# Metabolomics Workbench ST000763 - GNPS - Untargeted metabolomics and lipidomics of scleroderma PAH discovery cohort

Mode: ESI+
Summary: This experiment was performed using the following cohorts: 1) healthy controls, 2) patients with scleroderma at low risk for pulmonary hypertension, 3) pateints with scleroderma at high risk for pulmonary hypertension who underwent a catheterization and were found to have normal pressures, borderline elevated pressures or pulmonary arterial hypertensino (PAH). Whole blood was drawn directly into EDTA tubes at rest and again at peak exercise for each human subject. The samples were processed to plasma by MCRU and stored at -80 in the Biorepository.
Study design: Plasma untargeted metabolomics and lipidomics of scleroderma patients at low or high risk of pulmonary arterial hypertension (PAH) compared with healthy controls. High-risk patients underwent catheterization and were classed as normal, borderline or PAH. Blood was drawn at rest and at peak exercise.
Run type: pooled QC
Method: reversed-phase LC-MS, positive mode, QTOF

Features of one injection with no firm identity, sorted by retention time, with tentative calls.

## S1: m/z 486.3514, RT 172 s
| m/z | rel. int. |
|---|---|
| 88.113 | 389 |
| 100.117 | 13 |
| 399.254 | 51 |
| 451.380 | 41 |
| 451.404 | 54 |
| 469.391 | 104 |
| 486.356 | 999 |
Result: Ion formula probably C28H49NNaO4+. This ion alone may not settle the call.

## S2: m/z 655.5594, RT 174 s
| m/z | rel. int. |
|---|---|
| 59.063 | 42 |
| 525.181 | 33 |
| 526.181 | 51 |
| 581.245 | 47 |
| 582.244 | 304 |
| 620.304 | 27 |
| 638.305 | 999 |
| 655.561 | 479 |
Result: Composition C38H75N2O6+; not identified further. This ion alone may not settle the call. Some main peaks are unassigned, so the spectrum may be mixed.

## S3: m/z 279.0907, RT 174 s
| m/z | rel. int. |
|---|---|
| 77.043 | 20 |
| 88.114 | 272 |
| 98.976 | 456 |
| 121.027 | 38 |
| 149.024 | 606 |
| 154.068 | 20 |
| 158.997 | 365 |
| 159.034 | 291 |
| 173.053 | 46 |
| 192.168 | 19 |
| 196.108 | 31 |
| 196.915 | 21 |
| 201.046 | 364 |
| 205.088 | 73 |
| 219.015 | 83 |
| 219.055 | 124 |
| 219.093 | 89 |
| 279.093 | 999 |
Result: Likely metal adduct ion. (p = 0.56)

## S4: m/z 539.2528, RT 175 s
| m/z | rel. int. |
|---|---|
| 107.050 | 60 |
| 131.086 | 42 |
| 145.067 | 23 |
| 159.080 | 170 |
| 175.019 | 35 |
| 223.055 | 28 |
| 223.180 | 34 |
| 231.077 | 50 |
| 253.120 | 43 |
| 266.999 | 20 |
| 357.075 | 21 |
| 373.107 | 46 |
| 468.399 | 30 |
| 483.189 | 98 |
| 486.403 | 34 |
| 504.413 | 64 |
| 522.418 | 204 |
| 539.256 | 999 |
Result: Small ions: 131.086 C10H11+, 107.050 C7H7O+.

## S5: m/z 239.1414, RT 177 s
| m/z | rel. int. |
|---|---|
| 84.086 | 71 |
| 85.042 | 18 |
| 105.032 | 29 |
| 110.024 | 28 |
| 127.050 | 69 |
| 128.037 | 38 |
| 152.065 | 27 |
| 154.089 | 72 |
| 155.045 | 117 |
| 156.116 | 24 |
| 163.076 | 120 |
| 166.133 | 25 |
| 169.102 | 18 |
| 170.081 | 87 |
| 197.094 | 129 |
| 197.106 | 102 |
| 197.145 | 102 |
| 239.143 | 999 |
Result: Small ions: 169.102 C13H13+.

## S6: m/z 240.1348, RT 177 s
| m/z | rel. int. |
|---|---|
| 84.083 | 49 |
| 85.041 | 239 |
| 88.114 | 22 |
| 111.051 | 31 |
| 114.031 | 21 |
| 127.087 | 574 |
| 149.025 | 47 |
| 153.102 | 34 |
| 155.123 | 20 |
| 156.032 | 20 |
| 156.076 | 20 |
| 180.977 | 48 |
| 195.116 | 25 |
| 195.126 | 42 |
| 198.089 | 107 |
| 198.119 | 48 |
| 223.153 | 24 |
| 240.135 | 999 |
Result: Neutral losses: C3H6 to 198.089. Small ions: 127.087 C6H11N2O+.

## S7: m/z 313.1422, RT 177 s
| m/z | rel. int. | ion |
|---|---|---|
| 88.114 | 61 |  |
| 91.056 | 656 |  |
| 102.131 | 20 |  |
| 121.029 | 36 |  |
| 149.023 | 999 | C8H5O3+ |
| 205.085 | 348 | C12H13O3+ |
| 226.155 | 38 |  |
| 239.072 | 90 |  |
| 254.144 | 28 |  |
| 269.031 | 33 |  |
| 271.148 | 54 |  |
| 313.142 | 468 | C19H21O4+ (precursor) |
Result: Likely Benzyl butyl phthalate, CCCCOC(=O)c1ccccc1C(=O)OCc1ccccc1 or a close isomer (C19H20O4, [M+H]+). Likely class: Benzene and substituted derivatives. A better scan would help confirm this. (p = 0.80).
Chance of each structure for C19H20O4 [M+H]+: Benzyl butyl phthalate, CCCCOC(=O)c1ccccc1C(=O)OCc1ccccc1 0.80; none of these 0.20

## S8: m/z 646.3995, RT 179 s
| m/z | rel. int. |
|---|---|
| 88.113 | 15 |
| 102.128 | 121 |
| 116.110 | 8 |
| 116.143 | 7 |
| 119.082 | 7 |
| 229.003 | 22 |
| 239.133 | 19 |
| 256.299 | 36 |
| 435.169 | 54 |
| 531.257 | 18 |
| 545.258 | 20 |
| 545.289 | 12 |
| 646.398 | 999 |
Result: Small ions: 116.143 C7H18N+, 102.128 C6H16N+, 88.113 C5H14N+.
